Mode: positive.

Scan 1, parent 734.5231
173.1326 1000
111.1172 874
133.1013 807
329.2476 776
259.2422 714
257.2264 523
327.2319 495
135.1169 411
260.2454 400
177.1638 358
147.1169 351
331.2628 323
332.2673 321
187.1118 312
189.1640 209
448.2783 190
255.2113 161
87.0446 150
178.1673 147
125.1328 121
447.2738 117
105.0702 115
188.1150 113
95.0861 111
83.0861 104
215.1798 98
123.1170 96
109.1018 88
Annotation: By mass alone: 173.1326 C13H17+, 147.1169 C11H15+, 135.1169 C10H15+, 133.1013 C10H13+, 125.1328 C9H17+, 123.1170 C9H15+, 111.1172 C8H15+, 109.1018 C8H13+, 105.0702 C8H9+, 95.0861 C7H11+, 87.0446 C4H7O2+, 83.0861 C6H11+. RT = 7.7 min

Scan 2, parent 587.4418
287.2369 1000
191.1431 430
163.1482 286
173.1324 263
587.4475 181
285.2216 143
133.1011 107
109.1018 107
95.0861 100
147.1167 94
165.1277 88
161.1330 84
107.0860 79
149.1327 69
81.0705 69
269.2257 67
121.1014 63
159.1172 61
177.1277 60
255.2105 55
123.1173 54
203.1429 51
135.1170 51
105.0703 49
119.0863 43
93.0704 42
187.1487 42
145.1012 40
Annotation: Ranked ion formulas (unconfirmed): C35H59N2O5+ (96% of fragment height). By mass alone: 173.1324 C13H17+, 163.1482 C12H19+, 161.1330 C12H17+, 159.1172 C12H15+, 149.1327 C11H17+, 147.1167 C11H15+, 135.1170 C10H15+, 133.1011 C10H13+, 123.1173 C9H15+, 121.1014 C9H13+, 109.1018 C8H13+, 107.0860 C8H11+, 95.0861 C7H11+, 81.0705 C6H9+. RT = 7.1 min

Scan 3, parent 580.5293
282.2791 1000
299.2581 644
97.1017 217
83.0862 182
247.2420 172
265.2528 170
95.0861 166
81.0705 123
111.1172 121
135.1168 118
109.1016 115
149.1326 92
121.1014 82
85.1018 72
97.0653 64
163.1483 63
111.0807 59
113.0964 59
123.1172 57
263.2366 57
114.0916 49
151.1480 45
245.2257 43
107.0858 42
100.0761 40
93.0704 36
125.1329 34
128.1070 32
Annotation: Best ion formula, uncertain: C36H70NO4+. RT = 7.6 min.
Peak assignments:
m/z 81.0705 C6H9+
m/z 83.0862 C6H11+
m/z 85.1018 C6H13+
m/z 95.0861 C7H11+
m/z 97.0653 C6H9O+
m/z 97.1017 C7H13+
m/z 107.0858 C8H11+
m/z 109.1016 C8H13+
m/z 111.0807 C7H11O+
m/z 111.1172 C8H15+
m/z 113.0964 C7H13O+
m/z 121.1014 C9H13+
m/z 123.1172 C9H15+
m/z 135.1168 C10H15+
m/z 149.1326 C11H17+
m/z 151.1480 C11H19+
m/z 163.1483 C12H19+
m/z 247.2420 C18H31+
m/z 263.2366 C18H31O+
m/z 265.2528 C18H33O+
m/z 282.2791 C18H36NO+
m/z 299.2581 C18H35O3+

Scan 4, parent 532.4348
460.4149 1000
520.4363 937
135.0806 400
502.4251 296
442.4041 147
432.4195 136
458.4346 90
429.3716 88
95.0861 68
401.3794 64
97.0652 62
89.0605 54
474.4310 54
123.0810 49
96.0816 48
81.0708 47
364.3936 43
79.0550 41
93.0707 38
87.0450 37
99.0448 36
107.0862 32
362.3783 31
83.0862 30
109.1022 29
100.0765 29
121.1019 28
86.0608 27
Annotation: Ranked ion formulas (unconfirmed): C33H58NO4+ (96% of fragment height). Under C33H58NO4+: fragment formulas: 502.4251 C32H56NO3+, 474.4310 C31H56NO2+, 460.4149 C30H54NO2+, 442.4041 C30H52NO+, 432.4195 C29H54NO+, 401.3794 C28H49O+, 364.3936 C25H50N+, 135.0806 C9H11O+, 123.0810 C8H11O+, 97.0652 C6H9O+, 96.0816 C6H10N+, 95.0861 C7H11+, 81.0708 C6H9+, 79.0550 C6H7+. Mass differences fit CH2O to 502.4251. RT = 7.1 min

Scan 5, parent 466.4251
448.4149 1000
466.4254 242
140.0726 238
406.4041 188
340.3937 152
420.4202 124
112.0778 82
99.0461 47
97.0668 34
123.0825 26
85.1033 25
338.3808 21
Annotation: Best ion formula, uncertain: C29H56NO3+. RT = 7.3 min.
Peak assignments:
m/z 340.3937 C23H50N+ (loss of C6H6O3)
m/z 406.4041 C27H52NO+ (loss of C2H4O2)
m/z 420.4202 C28H54NO+ (loss of CH2O2)
m/z 448.4149 C29H54NO2+ (loss of H2O)
m/z 466.4254 precursor

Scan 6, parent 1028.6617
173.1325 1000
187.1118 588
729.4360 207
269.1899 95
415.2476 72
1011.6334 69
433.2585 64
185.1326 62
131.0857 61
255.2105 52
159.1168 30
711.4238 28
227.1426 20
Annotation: By mass alone: 173.1325 C13H17+, 131.0857 C10H11+. RT = 7.2 min

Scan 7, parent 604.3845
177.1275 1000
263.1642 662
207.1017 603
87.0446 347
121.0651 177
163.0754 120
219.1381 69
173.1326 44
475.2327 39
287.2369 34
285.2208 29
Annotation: Likely Cc1cc(CCC(=O)OCCOCCOCCOC(=O)CCc2cc(C)c(O)c(C(C)(C)C)c2)cc(C(C)(C)C)c1O (C34H50O8, [M+NH4]+). RT = 7.3 min.
Peak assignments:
m/z 87.0446 C4H7O2+
m/z 121.0651 C8H9O+
m/z 163.0754 C10H11O2+
m/z 173.1326 C13H17+
m/z 177.1275 C12H17O+ from *Cc1cc(C)c(O)c(C(C)(C)C)c1
m/z 207.1017 C12H15O3+
m/z 219.1381 C14H19O2+ from *C(=O)CCc1cc(C)c(O)c(C(C)(C)C)c1
m/z 263.1642 C16H23O3+ from *CCOC(=O)CCc1cc(C)c(O)c(C(C)(C)C)c1
Ranked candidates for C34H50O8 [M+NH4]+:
Cc1cc(CCC(=O)OCCOCCOCCOC(=O)CCc2cc(C)c(O)c(C(C)(C)C)c2)cc(C(C)(C)C)c1O 84%
none of these 16%

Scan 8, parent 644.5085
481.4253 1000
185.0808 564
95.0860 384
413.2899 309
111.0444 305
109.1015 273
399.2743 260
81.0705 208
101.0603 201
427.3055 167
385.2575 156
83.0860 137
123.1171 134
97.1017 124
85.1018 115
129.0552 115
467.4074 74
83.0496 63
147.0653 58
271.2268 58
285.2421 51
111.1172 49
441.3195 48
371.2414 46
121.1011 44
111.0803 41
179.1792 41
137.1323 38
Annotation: Ion C36H70NO8+, likely [M+NH4]+ of C36H66O8; structure open. Class: Glycerolipids. RT = 7.2 min.
Peak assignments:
m/z 81.0705 C6H9+
m/z 83.0496 C5H7O+
m/z 83.0860 C6H11+
m/z 85.1018 C6H13+
m/z 95.0860 C7H11+
m/z 97.1017 C7H13+
m/z 101.0603 C5H9O2+
m/z 109.1015 C8H13+
m/z 111.0444 C6H7O2+
m/z 111.0803 C7H11O+
m/z 111.1172 C8H15+
m/z 121.1011 C9H13+
m/z 123.1171 C9H15+
m/z 129.0552 C6H9O3+
m/z 147.0653 C6H11O4+
m/z 179.1792 C13H23+
m/z 185.0808 C9H13O4+
m/z 271.2268 C16H31O3+
m/z 285.2421 C17H33O3+
m/z 399.2743 C22H39O6+
m/z 413.2899 C23H41O6+
m/z 427.3055 C24H43O6+
m/z 481.4253 C30H57O4+ (loss of C6H13NO4)

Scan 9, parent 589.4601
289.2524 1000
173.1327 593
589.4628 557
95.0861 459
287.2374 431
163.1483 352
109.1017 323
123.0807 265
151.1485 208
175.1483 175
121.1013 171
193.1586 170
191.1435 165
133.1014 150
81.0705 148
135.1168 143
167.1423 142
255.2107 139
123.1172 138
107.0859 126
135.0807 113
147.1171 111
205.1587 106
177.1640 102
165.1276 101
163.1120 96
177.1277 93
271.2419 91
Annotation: Ranked ion formulas (unconfirmed): C40H61O3+ (96% of fragment height). By mass alone: 173.1327 C13H17+, 163.1483 C12H19+, 151.1485 C11H19+, 147.1171 C11H15+, 135.1168 C10H15+, 133.1014 C10H13+, 123.1172 C9H15+, 121.1013 C9H13+, 109.1017 C8H13+, 107.0859 C8H11+, 95.0861 C7H11+, 81.0705 C6H9+. RT = 7.5 min

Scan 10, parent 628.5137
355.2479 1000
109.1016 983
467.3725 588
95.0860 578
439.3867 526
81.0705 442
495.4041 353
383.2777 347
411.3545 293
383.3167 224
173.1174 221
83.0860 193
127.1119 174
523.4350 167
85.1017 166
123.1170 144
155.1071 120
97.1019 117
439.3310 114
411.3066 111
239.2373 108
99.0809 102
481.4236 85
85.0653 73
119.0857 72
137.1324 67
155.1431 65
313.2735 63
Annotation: Best ion formula, uncertain: C36H70NO7+. RT = 7.5 min.
Peak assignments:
m/z 81.0705 C6H9+
m/z 83.0860 C6H11+
m/z 85.0653 C5H9O+
m/z 85.1017 C6H13+
m/z 95.0860 C7H11+
m/z 97.1019 C7H13+
m/z 99.0809 C6H11O+
m/z 109.1016 C8H13+
m/z 119.0857 C9H11+
m/z 123.1170 C9H15+
m/z 127.1119 C8H15O+
m/z 137.1324 C10H17+
m/z 155.1071 C9H15O2+
m/z 155.1431 C10H19O+
m/z 173.1174 C9H17O3+
m/z 239.2373 C16H31O+
m/z 313.2735 C19H37O3+
m/z 355.2479 C20H35O5+
m/z 383.3167 C23H43O4+
m/z 439.3310 C25H45NO5+•
m/z 467.3725 C28H51O5+ (loss of C8H19NO2)
m/z 495.4041 C30H55O5+ (loss of C6H15NO2)
m/z 523.4350 C32H59O5+ (loss of C4H11NO2)

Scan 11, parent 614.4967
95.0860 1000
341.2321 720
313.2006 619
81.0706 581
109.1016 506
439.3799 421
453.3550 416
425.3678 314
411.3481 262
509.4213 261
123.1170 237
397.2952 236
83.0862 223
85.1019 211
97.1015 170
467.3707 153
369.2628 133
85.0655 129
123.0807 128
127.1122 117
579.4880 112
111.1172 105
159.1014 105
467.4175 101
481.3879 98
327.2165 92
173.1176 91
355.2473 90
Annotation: Best ion formula, uncertain: C35H68NO7+. RT = 7.1 min.
Peak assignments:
m/z 81.0706 C6H9+
m/z 83.0862 C6H11+
m/z 85.0655 C5H9O+
m/z 85.1019 C6H13+
m/z 95.0860 C7H11+
m/z 97.1015 C7H13+
m/z 109.1016 C8H13+
m/z 111.1172 C8H15+
m/z 123.0807 C8H11O+
m/z 123.1170 C9H15+
m/z 127.1122 C8H15O+
m/z 159.1014 C8H15O3+
m/z 173.1176 C9H17O3+
m/z 313.2006 C17H29O5+
m/z 327.2165 C18H31O5+
m/z 341.2321 C19H33O5+
m/z 355.2473 C20H35O5+
m/z 397.2952 C23H41O5+
m/z 411.3481 C25H47O4+
m/z 439.3799 C27H51O4+ (loss of C8H17NO3)
m/z 481.3879 C29H53O5+ (loss of C6H15NO2)
m/z 509.4213 C31H57O5+ (loss of C4H11NO2)
m/z 579.4880 C35H65NO5+•

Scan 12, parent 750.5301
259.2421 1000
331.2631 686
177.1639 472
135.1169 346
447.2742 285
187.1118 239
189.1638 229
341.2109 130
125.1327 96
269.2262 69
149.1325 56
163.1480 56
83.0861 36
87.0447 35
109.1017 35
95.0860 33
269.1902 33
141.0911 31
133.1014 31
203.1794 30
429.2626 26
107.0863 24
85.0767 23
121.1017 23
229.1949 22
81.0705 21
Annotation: Ranked ion formulas (unconfirmed): C46H72NO7+ (100% of fragment height); C39H77NO10P+ (100% of fragment height). Under C46H72NO7+: peaks explained: 447.2742 C26H39O6+, 341.2109 C22H29O3+, 331.2631 C22H35O2+, 269.2262 C20H29+, 259.2421 C19H31+, 189.1638 C14H21+, 187.1118 C13H15O+, 177.1639 C13H21+, 163.1480 C12H19+, 149.1325 C11H17+, 135.1169 C10H15+, 125.1327 C9H17+. RT = 7.7 min

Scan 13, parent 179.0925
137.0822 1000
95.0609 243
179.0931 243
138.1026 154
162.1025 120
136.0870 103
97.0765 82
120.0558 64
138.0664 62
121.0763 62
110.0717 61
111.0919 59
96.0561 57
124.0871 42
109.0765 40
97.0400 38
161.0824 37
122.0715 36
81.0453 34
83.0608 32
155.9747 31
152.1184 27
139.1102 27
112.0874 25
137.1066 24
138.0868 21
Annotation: Ion C8H11N4O+, likely [M+H]+ of C8H10N4O; structure open. RT = 7.3 min.
Peak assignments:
m/z 95.0609 C5H7N2+ (loss of C3H4N2O)
m/z 96.0561 C4H6N3+ (loss of C4H5NO)
m/z 97.0765 C5H9N2+ (loss of C3H2N2O)
m/z 109.0765 C6H9N2+ (loss of C2H2N2O)
m/z 110.0717 C5H8N3+ (loss of C3H3NO)
m/z 111.0919 C6H11N2+ (loss of C2N2O)
m/z 120.0558 C6H6N3+ (loss of C2H5NO)
m/z 121.0763 C7H9N2+ (loss of CH2N2O)
m/z 124.0871 C6H10N3+ (loss of C2HNO)
m/z 136.0870 C7H10N3+ (loss of HNCO)
m/z 137.0822 C6H9N4+ (loss of C2H2O)
m/z 138.0664 C6H8N3O+ (loss of C2H3N)
m/z 179.0931 precursor

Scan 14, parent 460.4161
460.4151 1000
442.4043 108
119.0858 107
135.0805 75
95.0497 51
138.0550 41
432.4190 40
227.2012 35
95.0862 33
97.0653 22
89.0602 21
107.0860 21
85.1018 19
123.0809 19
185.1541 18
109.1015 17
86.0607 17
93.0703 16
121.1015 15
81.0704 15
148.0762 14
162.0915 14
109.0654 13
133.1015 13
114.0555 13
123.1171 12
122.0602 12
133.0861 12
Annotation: Best ion formula, uncertain: C30H54NO2+. RT = 7.6 min.
Peak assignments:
m/z 81.0704 C6H9+
m/z 85.1018 C6H13+
m/z 86.0607 C4H8NO+
m/z 93.0703 C7H9+
m/z 95.0497 C6H7O+
m/z 95.0862 C7H11+
m/z 97.0653 C6H9O+
m/z 107.0860 C8H11+
m/z 109.0654 C7H9O+
m/z 109.1015 C8H13+
m/z 114.0555 C5H8NO2+
m/z 119.0858 C9H11+
m/z 121.1015 C9H13+
m/z 122.0602 C7H8NO+
m/z 123.0809 C8H11O+
m/z 123.1171 C9H15+
m/z 133.1015 C10H13+
m/z 135.0805 C9H11O+
m/z 138.0550 C7H8NO2+
m/z 148.0762 C9H10NO+
m/z 162.0915 C10H12NO+
m/z 185.1541 C11H21O2+
m/z 227.2012 C14H27O2+
m/z 442.4043 C30H52NO+ (loss of H2O)
m/z 460.4151 precursor
Ranked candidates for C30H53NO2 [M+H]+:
CC(C)NCCCC(C)C1CCC2(C)C3CC=C4C(CCC(O)C4(C)C)C3(C)C(O)CC12C 8%
CCCNCCCC(C)C1CCC2(C)C3CC=C4C(CCC(O)C4(C)C)C3(C)C(O)CC12C 7%
none of these 85%

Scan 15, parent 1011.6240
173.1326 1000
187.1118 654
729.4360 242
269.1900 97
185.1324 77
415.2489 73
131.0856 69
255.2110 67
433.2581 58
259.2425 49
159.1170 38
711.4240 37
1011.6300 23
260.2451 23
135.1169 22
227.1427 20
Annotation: By mass alone: 173.1326 C13H17+, 131.0856 C10H11+. RT = 7.2 min

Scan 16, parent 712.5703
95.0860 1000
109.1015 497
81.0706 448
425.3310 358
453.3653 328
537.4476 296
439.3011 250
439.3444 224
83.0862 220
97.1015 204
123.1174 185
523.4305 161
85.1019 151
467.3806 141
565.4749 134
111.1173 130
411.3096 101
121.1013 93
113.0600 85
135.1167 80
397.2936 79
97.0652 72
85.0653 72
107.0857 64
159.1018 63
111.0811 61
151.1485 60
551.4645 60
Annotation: Best ion formula, uncertain: C41H78NO8+. RT = 7.3 min.
Peak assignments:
m/z 81.0706 C6H9+
m/z 83.0862 C6H11+
m/z 85.0653 C5H9O+
m/z 85.1019 C6H13+
m/z 95.0860 C7H11+
m/z 97.0652 C6H9O+
m/z 97.1015 C7H13+
m/z 107.0857 C8H11+
m/z 109.1015 C8H13+
m/z 111.0811 C7H11O+
m/z 111.1173 C8H15+
m/z 113.0600 C6H9O2+
m/z 121.1013 C9H13+
m/z 123.1174 C9H15+
m/z 135.1167 C10H15+
m/z 151.1485 C11H19+
m/z 159.1018 C8H15O3+
m/z 439.3444 C26H47O5+

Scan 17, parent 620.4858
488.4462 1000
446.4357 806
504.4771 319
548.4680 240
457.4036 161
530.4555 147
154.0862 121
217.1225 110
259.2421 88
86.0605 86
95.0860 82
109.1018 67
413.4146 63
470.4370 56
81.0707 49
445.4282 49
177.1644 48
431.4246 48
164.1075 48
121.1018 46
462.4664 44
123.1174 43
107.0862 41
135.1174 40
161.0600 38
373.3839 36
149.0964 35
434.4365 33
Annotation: Ranked ion formulas (unconfirmed): C37H66NO6+ (100% of fragment height). Mass differences fit C5H8O4 to 488.4462. By mass alone: 109.1018 C8H13+, 95.0860 C7H11+, 86.0605 C4H8NO+. RT = 7.5 min

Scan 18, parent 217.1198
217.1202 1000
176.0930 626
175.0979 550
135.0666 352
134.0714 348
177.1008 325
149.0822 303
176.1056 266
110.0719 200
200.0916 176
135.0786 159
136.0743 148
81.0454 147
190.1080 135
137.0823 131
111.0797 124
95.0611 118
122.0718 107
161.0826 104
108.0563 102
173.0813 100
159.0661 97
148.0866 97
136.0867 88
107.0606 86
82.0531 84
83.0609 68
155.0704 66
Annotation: Best ion formula, uncertain: C10H13N6+. RT = 7.5 min.
Peak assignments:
m/z 81.0454 C4H5N2+ (loss of C6H8N4)
m/z 83.0609 C4H7N2+ (loss of C6H6N4)
m/z 95.0611 C5H7N2+ (loss of C5H6N4)
m/z 107.0606 C6H7N2+ (loss of C4H6N4)
m/z 108.0563 C5H6N3+ (loss of C5H7N3)
m/z 110.0719 C5H8N3+ (loss of C5H5N3)
m/z 122.0718 C6H8N3+ (loss of C4H5N3)
m/z 134.0714 C7H8N3+ (loss of C3H5N3)
m/z 135.0666 C6H7N4+ (loss of C4H6N2)
m/z 135.0786 C7H9N3+•
m/z 136.0743 C6H8N4+•
m/z 136.0867 C7H10N3+ (loss of C3H3N3)
m/z 137.0823 C6H9N4+ (loss of C4H4N2)
m/z 148.0866 C8H10N3+ (loss of C2H3N3)
m/z 149.0822 C7H9N4+ (loss of C3H4N2)
m/z 159.0661 C8H7N4+ (loss of C2H6N2)
m/z 161.0826 C8H9N4+ (loss of C2H4N2)
m/z 175.0979 C9H11N4+ (loss of CH2N2)
m/z 176.0930 C8H10N5+ (loss of C2H3N)
m/z 176.1056 C9H12N4+•
m/z 177.1008 C8H11N5+•
m/z 217.1202 precursor

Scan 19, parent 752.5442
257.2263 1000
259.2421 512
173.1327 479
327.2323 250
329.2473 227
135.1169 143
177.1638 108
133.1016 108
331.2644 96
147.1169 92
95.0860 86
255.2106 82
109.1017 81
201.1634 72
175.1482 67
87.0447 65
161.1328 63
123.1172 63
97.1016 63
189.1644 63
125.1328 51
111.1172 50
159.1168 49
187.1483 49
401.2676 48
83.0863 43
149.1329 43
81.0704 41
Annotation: Ranked ion formulas (unconfirmed): C39H79NO10P+ (100% of fragment height); C46H74NO7+ (100% of fragment height). Top candidate: [M+H]+ of C39H78NO10P. Under C39H79NO10P+: peaks explained: 401.2676 C18H42O7P+, 331.2644 C22H35O2+, 329.2473 C22H33O2+, 327.2323 C22H31O2+, 259.2421 C19H31+, 257.2263 C19H29+, 255.2106 C19H27+, 201.1634 C15H21+, 189.1644 C14H21+, 187.1483 C14H19+, 177.1638 C13H21+, 175.1482 C13H19+, 173.1327 C13H17+, 161.1328 C12H17+, 159.1168 C12H15+, 149.1329 C11H17+, 147.1169 C11H15+, 135.1169 C10H15+, 133.1016 C10H13+, 125.1328 C9H17+, 123.1172 C9H15+, 111.1172 C8H15+, 109.1017 C8H13+, 97.1016 C7H13+, 95.0860 C7H11+, 87.0447 C4H7O2+, 83.0863 C6H11+, 81.0704 C6H9+. RT = 7.2 min

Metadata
MS platform: Q Exactive
Preparation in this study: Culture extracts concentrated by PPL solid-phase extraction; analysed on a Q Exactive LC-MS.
Run type: pooled QC
Dataset: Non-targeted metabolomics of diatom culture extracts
